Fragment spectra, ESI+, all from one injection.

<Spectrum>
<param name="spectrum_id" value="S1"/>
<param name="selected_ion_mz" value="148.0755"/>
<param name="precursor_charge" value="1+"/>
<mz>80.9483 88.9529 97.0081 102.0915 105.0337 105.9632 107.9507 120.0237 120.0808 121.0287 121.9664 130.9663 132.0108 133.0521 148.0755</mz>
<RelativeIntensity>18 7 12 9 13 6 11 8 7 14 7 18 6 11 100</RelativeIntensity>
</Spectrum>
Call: Ion formula C9H10NO+; adduct and structure open. Eluted at 166 s.

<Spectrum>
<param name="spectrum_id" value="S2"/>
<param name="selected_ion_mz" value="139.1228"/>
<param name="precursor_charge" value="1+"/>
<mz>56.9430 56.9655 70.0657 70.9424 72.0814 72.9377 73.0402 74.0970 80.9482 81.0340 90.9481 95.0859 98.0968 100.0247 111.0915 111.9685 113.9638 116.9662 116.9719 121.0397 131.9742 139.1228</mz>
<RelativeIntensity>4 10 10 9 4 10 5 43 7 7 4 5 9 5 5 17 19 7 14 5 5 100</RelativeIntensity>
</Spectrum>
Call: Ion formula probably C8H15N2+. This spectrum alone may not be enough to confirm it. Eluted at 167 s.

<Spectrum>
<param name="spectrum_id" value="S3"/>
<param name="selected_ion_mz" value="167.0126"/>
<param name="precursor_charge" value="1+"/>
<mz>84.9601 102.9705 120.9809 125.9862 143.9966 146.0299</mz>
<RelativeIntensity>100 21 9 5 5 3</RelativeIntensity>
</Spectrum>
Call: Likely inorganic or metal-containing ion. Confidence 0.80. Eluted at 167 s.

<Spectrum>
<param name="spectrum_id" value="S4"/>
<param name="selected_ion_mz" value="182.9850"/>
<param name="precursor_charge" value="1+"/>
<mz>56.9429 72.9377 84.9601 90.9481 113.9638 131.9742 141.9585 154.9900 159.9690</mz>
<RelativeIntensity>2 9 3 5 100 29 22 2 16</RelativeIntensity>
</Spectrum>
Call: Likely inorganic or metal-containing ion. Confidence 0.80. Eluted at 169 s.

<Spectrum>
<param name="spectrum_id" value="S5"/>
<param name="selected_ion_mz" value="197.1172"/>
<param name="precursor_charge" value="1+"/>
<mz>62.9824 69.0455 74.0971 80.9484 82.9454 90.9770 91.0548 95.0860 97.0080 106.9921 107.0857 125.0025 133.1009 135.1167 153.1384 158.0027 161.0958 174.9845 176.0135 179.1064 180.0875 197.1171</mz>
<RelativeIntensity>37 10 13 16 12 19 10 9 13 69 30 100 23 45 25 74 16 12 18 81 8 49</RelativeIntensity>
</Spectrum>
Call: Ion formula C11H17O3+; adduct and structure open. Much of the strong signal is not assigned to this ion. Eluted at 169 s.

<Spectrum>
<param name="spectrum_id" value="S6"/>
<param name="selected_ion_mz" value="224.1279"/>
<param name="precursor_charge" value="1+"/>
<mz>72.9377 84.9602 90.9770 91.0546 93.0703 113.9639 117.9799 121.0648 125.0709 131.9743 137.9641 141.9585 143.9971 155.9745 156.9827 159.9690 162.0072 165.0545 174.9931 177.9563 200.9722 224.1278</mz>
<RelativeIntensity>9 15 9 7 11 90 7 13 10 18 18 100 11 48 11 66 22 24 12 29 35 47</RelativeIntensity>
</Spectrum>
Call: Ion formula probably C12H18NO3+. This spectrum alone may not be enough to confirm it. Much of the strong signal is not assigned to this ion. Eluted at 170 s.

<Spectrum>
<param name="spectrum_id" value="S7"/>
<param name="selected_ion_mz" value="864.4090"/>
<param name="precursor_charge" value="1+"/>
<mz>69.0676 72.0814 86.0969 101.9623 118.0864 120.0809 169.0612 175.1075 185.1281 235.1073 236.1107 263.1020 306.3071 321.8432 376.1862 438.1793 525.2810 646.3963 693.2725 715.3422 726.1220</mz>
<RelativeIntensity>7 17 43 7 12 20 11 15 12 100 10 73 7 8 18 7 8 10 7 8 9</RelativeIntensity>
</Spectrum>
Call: Ion C38H58N9O14+, likely [M+H]+ of C38H57N9O14; structure open. Confidence 0.73. Eluted at 172 s.
Assigned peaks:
693.2725 = C30H41N6O13+
376.1862 = C19H26N3O5+
263.1020 = C13H15N2O4+
235.1073 = C12H15N2O3+
185.1281 = C9H17N2O2+
175.1075 = C7H15N2O3+
169.0612 = C7H9N2O3+
120.0809 = C8H10N+
118.0864 = C5H12NO2+
86.0969 = C5H12N+
72.0814 = C4H10N+
Ranked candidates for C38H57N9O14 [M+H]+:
CC(C)CC(NC(=O)C(Cc1ccccc1)NC(=O)C(N)CC(=O)O)C(=O)NC(C)C(=O)NC(CCC(=O)O)C(=O)NCC(=O)NCC(=O)NCC(=O)NC(C(=O)O)C(C)C (in silico) (17%)
something else (83%)

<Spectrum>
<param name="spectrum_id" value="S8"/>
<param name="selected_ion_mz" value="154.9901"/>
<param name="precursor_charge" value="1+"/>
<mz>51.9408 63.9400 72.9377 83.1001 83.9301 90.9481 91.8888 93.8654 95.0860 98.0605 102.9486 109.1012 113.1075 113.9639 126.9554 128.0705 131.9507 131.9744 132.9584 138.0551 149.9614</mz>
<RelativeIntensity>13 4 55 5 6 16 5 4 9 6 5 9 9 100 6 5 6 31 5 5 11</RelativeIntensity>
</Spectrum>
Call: Likely inorganic or metal-containing ion. Confidence 0.80. Eluted at 173 s.

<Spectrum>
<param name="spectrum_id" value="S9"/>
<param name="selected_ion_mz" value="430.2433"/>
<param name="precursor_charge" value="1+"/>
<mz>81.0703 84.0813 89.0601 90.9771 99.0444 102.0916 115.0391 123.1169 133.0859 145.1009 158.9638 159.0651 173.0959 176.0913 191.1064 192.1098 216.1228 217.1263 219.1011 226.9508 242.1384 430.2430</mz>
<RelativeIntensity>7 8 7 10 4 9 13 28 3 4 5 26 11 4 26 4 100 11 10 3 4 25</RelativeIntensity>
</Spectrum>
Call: Likely COC(=O)CCC(=O)OCCN1C(C)(C)CC(OC(=O)CCC(=O)OC)CC1(C)C (C21H35NO8, [M+H]+). Confidence 0.75. Eluted at 174 s.
Assigned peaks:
430.2430 = precursor
219.1011 = C13H15O3+
216.1228 = C10H18NO4+
191.1064 = C12H15O2+
173.0959 = C12H13O+
159.0651 = C7H11O4+ (piece *CCOC(=O)CCC(=O)OC)
145.1009 = C11H13+
123.1169 = C9H15+
115.0391 = C5H7O3+ (piece *C(=O)CCC(=O)OC)
102.0916 = C5H12NO+
89.0601 = C4H9O2+ (piece *CCC(=O)OC)
84.0813 = C5H10N+ tetrahydropyridinium (piperidine type)
81.0703 = C6H9+
Ranked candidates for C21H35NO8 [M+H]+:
COC(=O)CCC(=O)OCCN1C(C)(C)CC(OC(=O)CCC(=O)OC)CC1(C)C (75%)
something else (25%)

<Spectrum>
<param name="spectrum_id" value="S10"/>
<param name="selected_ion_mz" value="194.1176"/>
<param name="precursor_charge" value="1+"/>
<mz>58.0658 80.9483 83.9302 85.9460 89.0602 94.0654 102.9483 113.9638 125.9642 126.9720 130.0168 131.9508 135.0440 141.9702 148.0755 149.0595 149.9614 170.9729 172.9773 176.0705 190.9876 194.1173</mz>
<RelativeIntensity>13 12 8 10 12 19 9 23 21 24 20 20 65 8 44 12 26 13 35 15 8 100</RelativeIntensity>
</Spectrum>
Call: Ion formula C11H16NO2+; adduct and structure open. A better scan would help confirm this. Eluted at 175 s.

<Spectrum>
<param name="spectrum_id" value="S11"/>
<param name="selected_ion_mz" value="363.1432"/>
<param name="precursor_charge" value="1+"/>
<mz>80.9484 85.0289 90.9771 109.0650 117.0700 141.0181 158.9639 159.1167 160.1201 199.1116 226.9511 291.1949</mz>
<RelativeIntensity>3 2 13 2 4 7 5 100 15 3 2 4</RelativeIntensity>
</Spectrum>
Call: Ion formula probably C19H23O7+. Confidence 0.77. Eluted at 175 s.
Assigned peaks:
159.1167 = C12H15+
141.0181 = C6H5O4+

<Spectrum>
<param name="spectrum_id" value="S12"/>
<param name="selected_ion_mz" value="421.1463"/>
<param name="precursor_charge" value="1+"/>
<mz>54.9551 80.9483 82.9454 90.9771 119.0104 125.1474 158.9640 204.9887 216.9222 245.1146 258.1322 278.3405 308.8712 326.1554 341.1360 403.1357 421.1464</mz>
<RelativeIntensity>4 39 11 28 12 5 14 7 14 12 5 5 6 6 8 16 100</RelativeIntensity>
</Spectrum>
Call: Ion formula C19H26NaO9+; adduct and structure open. A better scan would help confirm this. Eluted at 175 s.

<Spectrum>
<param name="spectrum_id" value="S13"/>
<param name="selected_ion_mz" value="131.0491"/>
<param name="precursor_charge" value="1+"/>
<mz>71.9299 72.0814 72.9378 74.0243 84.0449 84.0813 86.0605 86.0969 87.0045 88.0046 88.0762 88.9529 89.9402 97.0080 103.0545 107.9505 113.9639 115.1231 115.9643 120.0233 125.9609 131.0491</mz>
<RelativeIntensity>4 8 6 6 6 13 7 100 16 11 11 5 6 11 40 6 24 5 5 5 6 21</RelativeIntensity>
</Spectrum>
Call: Losses from the precursor: CO to 103.0545. Low-mass fragments fit 103.0545 C8H7+, 84.0813 C5H10N+. No confident formula. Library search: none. Eluted at 176 s.

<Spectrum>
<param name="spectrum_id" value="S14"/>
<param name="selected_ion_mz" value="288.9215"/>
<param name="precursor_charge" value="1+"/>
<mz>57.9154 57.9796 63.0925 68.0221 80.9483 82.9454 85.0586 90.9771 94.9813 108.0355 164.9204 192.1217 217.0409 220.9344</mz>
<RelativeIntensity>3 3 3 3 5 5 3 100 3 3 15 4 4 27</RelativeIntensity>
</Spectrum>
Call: Likely inorganic or metal-containing ion. Confidence 0.80. Eluted at 176 s.

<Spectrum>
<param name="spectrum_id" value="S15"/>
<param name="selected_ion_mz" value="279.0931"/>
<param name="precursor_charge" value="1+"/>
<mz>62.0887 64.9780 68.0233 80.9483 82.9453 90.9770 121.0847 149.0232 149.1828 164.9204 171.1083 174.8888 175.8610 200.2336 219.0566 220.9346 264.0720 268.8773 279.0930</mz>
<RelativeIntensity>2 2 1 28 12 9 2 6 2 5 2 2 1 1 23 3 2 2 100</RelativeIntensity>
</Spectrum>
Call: Ion formula C18H16OP+; adduct and structure open. A better scan would help confirm this. Eluted at 176 s.

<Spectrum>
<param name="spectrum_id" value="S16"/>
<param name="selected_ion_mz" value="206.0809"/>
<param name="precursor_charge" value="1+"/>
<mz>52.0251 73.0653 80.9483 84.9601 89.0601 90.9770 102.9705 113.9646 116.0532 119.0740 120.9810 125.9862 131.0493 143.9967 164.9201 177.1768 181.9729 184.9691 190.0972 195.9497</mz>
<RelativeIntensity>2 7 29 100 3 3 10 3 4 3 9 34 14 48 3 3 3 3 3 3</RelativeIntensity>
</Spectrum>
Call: Ion formula probably C11H12NO3+. Much of the strong signal is not assigned to this ion. Eluted at 177 s.

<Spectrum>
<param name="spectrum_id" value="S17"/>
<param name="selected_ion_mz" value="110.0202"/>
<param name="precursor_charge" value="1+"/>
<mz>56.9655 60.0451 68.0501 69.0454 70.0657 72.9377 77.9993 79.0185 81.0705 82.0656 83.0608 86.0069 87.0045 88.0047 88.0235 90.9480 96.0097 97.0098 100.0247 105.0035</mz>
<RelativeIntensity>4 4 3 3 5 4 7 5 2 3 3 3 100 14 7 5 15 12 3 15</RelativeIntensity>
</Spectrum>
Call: Reads as magnesium adduct ion (MgC2H4N3O+). Confidence 0.91. Eluted at 178 s.

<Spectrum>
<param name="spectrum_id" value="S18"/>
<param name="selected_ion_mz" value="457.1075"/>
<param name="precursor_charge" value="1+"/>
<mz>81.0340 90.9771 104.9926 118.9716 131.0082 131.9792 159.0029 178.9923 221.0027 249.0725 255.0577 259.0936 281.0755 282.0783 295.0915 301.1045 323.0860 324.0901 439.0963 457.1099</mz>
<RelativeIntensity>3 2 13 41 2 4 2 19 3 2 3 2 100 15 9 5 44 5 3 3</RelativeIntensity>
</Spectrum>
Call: Losses from the precursor: C6H8O6 to 281.0755. Candidate ion formulas, none certain: C20H26O8PS+ (80% of fragment height). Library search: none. Eluted at 181 s.

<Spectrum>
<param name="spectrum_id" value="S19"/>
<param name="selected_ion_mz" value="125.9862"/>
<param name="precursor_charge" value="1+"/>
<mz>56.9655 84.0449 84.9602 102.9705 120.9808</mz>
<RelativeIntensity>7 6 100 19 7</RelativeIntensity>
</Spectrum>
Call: Reads as calcium adduct ion (CaC3H4NO2+). Confidence 0.65. Eluted at 181 s.

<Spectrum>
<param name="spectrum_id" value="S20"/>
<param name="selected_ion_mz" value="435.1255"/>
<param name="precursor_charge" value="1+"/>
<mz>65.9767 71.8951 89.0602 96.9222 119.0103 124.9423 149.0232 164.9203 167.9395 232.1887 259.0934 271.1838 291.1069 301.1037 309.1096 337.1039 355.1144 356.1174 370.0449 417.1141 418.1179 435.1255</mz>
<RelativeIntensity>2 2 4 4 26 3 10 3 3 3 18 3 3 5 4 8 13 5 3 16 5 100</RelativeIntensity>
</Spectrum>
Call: Ion C19H24NaO10+, likely [M+Na]+ of C19H24O10; structure open. Confidence 0.71. Eluted at 181 s.
Assigned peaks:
435.1255 = precursor
355.1144 = C18H20NaO6+
309.1096 = C17H18NaO4+
291.1069 = C12H19O8+
259.0934 = C13H16NaO4+
149.0232 = C8H5O3+
119.0103 = C5H4NaO2+
89.0602 = C4H9O2+

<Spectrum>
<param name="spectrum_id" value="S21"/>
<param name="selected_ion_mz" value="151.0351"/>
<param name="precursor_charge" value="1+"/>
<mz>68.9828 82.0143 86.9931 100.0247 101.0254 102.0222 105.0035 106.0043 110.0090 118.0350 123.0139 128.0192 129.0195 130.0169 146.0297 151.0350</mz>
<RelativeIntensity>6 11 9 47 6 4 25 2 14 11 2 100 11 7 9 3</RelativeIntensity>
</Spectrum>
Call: Reads as magnesium adduct ion (MgC5H7N2O2+). Confidence 0.79. Eluted at 183 s.

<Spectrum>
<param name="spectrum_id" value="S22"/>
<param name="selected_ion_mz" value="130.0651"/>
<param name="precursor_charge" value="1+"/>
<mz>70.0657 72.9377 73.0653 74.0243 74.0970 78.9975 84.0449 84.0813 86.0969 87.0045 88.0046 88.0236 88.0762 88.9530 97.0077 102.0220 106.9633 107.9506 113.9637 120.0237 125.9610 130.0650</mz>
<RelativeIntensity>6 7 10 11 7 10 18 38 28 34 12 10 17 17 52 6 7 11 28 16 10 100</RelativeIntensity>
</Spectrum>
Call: Ion formula C9H8N+; adduct and structure open. Possibly formed in the source. Much of the strong signal is not assigned to this ion. Eluted at 183 s.

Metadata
Organism: Homo sapiens
MS platform: Q Exactive
Study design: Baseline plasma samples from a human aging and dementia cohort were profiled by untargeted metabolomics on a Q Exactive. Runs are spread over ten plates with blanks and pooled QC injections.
Material: blood plasma
Dataset: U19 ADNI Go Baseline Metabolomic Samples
